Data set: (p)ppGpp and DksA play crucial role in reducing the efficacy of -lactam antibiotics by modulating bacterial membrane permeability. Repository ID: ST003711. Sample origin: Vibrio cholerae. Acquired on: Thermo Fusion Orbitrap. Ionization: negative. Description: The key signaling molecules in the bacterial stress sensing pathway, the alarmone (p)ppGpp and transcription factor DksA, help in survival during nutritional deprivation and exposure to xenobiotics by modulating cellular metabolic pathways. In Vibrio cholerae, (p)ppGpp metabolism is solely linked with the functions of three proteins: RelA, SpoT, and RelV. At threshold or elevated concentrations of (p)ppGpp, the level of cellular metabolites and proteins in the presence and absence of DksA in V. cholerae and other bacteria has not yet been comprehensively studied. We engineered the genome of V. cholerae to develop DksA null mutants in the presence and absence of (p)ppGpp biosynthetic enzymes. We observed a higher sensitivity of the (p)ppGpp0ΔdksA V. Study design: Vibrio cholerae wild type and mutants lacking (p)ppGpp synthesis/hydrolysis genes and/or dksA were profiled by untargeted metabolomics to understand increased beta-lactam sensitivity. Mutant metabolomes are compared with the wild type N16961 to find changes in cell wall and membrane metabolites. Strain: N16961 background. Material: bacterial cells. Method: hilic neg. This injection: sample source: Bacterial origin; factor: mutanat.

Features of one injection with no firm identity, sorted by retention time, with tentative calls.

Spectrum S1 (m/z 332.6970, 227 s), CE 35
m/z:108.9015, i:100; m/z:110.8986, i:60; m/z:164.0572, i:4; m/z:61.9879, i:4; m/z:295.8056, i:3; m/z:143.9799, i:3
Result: Likely inorganic or metal-containing ion. A better scan would help confirm this.

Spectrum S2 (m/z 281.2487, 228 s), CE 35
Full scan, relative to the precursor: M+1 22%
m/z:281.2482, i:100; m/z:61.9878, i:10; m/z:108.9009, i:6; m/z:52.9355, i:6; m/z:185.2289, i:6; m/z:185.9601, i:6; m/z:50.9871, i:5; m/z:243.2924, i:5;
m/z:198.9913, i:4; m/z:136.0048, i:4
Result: Ion formula probably C18H33O2-.

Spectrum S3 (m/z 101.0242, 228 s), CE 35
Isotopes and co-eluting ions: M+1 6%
m/z:59.0135, i:100, label:C2H3O2-; m/z:57.0341, i:11, label:C3H5O-; m/z:74.9814, i:7; m/z:61.9377, i:7; m/z:85.0804, i:7
Result: Ion formula probably C4H5O3-.

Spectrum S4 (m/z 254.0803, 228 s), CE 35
m/z:88.0400, i:100, label:C3H6NO2-; m/z:59.0135, i:69, label:C2H3O2-; m/z:218.1029, i:50, label:C9H16NO5-; m/z:146.0815, i:48, label:C6H12NO3-; m/z:215.2458, i:15; m/z:78.9768, i:13
Result: Tentatively pantothenic acid, CC(C)(CO)C(O)C(=O)NCCC(=O)O (C9H17NO5, [M+Cl]-). The spectrum may be mixed.
Structure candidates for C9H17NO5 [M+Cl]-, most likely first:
  60% pantothenic acid, CC(C)(CO)C(O)C(=O)NCCC(=O)O
  3% CC(=O)OCC(C)(C)C(O)C(=O)NCO (in silico)
  37% something else

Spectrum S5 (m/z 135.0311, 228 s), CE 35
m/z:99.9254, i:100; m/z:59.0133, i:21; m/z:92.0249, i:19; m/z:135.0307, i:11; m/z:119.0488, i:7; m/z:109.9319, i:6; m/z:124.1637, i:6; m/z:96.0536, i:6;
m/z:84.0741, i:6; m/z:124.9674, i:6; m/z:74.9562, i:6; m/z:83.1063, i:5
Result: Ion formula probably C5H3N4O-. A better scan would help confirm this. The spectrum may be mixed.

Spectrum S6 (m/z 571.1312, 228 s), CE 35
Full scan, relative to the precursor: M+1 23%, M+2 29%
m/z:267.0731, i:100; m/z:135.0306, i:26, label:C5H3N4O-; m/z:245.1945, i:11; m/z:155.0214, i:11; m/z:476.9152, i:10; m/z:71.0131, i:10, label:C3H3O2-; m/z:351.6764, i:10; m/z:258.7405, i:10;
m/z:54.9291, i:10; m/z:110.8989, i:9; m/z:341.6661, i:9; m/z:149.9746, i:8; m/z:242.8654, i:8
Result: Ion formula probably C20H24ClN8O10-. This ion alone may not settle the call.

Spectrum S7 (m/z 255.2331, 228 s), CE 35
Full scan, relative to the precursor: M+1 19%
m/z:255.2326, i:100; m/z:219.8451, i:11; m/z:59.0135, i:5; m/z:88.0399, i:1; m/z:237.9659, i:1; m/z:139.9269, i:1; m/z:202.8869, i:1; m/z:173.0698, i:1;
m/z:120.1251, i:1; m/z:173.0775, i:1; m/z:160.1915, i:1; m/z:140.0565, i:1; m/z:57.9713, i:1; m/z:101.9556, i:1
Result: C16H31O2-; most likely C16H32O2 as [M-H]-. No structure assigned.

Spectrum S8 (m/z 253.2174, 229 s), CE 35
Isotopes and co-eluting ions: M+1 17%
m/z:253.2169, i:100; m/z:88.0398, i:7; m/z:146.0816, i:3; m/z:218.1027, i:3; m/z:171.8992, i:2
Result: Ion formula probably C16H29O2-. A better scan would help confirm this.

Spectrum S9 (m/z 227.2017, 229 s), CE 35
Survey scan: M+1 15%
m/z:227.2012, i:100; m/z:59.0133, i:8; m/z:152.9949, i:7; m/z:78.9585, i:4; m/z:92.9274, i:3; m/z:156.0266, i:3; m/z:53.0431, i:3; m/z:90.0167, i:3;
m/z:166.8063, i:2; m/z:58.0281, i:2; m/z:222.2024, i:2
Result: Composition C14H27O2-; not identified further.

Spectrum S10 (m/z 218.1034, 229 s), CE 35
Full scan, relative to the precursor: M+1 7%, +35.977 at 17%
m/z:88.0399, i:100, label:C3H6NO2-; m/z:71.0499, i:53, label:C4H7O-; m/z:146.0818, i:51, label:C6H12NO3-; m/z:136.0251, i:35, label:C3H6NO5-; m/z:177.9046, i:33; m/z:102.0854, i:31; m/z:140.0958, i:30; m/z:165.1440, i:29;
m/z:50.9361, i:29
Result: Tentatively pantothenic acid, CC(C)(CO)C(O)C(=O)NCCC(=O)O (C9H17NO5, [M-H]-).
Structure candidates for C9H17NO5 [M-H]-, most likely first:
  56% pantothenic acid, CC(C)(CO)C(O)C(=O)NCCC(=O)O
  44% something else

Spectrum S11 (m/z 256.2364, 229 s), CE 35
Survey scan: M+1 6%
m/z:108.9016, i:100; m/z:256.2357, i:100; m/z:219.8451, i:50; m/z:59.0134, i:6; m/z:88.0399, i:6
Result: Likely inorganic or metal-containing ion. A better scan would help confirm this.

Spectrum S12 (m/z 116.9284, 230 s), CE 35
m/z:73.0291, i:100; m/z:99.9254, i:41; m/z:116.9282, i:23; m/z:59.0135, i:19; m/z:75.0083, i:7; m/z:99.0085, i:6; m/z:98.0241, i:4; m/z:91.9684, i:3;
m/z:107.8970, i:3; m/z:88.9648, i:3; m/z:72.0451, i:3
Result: No formula scored well. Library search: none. The spectrum may be mixed.

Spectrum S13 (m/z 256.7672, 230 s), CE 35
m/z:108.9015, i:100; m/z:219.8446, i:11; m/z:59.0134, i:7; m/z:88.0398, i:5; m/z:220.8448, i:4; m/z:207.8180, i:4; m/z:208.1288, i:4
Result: Likely inorganic or metal-containing ion. The spectrum may be mixed.

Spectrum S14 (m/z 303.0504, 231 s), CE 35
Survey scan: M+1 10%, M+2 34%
m/z:135.0308, i:100, label:C5H3N4O-; m/z:267.0731, i:78, label:C10H11N4O5-; m/z:92.0252, i:3; m/z:108.0197, i:2; m/z:268.0760, i:1; m/z:94.9244, i:1; m/z:136.0339, i:1
Result: [M+Cl]- of C10H12N4O5, probably Inosine, O=c1nc[nH]c2c1ncn2C1OC(CO)C(O)C1O.
Structure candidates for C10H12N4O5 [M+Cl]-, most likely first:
  78% Inosine, O=c1nc[nH]c2c1ncn2C1OC(CO)C(O)C1O
  22% something else

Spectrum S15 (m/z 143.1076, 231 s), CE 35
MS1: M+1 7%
m/z:59.0135, i:100, label:C2H3O2-; m/z:143.1073, i:48, label:C8H15O2- (precursor); m/z:99.0604, i:2; m/z:123.8885, i:2; m/z:60.9987, i:2; m/z:79.0276, i:2
Result: C8H15O2-; most likely C8H16O2 as [M-H]-. No structure assigned.
Structure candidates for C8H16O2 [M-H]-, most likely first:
  25% Hexyl acetate, CCCCCCOC(C)=O
  75% something else

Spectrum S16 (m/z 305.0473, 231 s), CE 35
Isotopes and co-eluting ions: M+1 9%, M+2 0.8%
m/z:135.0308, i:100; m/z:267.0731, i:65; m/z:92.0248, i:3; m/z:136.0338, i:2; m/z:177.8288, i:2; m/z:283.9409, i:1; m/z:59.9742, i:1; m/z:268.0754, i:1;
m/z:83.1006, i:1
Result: C10H12ClN4O5-; most likely C10H13ClN4O5 as [M-H]-. No structure assigned. What was isolated is the M+2 isotope of that ion.

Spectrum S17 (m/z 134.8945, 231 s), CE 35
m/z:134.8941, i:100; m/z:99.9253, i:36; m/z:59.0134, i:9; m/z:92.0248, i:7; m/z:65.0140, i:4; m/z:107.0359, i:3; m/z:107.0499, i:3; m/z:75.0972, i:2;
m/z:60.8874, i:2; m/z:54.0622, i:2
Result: No formula scored well. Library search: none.

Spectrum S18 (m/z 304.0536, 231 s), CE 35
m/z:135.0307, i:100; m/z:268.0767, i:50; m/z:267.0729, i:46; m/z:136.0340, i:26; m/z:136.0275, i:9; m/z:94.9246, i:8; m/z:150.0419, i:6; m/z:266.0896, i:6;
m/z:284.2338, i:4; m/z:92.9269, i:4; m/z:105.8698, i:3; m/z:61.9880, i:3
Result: C10H12ClN4O5-; most likely C10H13ClN4O5 as [M-H]-. No structure assigned. What was isolated is the M+1 isotope of that ion.

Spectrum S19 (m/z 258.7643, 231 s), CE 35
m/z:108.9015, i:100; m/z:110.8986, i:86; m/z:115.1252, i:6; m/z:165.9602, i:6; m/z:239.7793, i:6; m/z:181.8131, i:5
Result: Likely inorganic or metal-containing ion.

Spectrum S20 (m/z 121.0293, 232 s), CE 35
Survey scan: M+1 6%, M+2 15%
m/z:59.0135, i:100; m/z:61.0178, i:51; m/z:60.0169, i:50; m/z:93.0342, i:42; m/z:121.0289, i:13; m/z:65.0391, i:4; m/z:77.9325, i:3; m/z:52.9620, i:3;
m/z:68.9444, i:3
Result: C7H5O2-; most likely C7H6O2 as [M-H]-. No structure assigned.

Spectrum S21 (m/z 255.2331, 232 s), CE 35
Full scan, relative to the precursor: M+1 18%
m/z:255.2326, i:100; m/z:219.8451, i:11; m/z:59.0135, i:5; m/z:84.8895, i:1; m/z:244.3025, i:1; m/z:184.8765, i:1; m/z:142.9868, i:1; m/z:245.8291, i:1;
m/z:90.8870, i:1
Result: C16H31O2-; most likely C16H32O2 as [M-H]-. No structure assigned.

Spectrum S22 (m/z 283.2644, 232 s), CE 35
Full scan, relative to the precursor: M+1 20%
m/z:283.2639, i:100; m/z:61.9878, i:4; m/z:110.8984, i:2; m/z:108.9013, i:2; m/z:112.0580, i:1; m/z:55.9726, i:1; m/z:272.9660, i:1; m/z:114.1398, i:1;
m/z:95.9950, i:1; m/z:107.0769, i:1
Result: Ion formula probably C18H35O2-.

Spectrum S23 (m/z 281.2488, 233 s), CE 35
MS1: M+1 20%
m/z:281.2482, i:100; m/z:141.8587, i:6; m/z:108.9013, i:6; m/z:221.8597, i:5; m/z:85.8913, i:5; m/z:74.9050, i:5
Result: Ion formula probably C18H33O2-.

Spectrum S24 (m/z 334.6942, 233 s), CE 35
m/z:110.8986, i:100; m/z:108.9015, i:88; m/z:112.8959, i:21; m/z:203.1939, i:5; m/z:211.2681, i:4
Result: Likely inorganic or metal-containing ion.

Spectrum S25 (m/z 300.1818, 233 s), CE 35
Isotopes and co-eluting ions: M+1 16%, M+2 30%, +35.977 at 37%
m/z:99.0083, i:100, label:C4H3O3-; m/z:92.9274, i:24; m/z:94.9246, i:16; m/z:68.8862, i:6; m/z:86.9715, i:6; m/z:194.9756, i:6
Result: Ion formula probably C15H26NO5-. A better scan would help confirm this.

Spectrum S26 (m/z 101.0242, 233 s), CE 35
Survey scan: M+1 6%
m/z:59.0135, i:100, label:C2H3O2-; m/z:57.0341, i:11, label:C3H5O-; m/z:101.0240, i:9, label:C4H5O3- (precursor); m/z:78.1082, i:8; m/z:92.8870, i:6; m/z:93.1113, i:6
Result: Ion formula probably C4H5O3-.

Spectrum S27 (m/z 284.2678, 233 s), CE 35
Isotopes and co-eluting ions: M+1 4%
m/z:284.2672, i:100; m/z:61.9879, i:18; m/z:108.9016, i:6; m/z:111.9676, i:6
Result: Ion formula probably C18H35O2-. What was isolated is the M+1 isotope of that ion.

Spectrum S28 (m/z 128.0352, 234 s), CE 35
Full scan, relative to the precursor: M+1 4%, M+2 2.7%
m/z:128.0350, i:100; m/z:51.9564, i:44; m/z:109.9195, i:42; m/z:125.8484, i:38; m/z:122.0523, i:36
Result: Ion formula probably C5H6NO3-. May be an in-source fragment. Some main peaks are unassigned, so the spectrum may be mixed.

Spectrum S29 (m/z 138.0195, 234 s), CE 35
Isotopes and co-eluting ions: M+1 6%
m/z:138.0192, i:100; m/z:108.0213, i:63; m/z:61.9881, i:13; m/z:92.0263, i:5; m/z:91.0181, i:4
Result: Composition C6H4NO3-; not identified further.
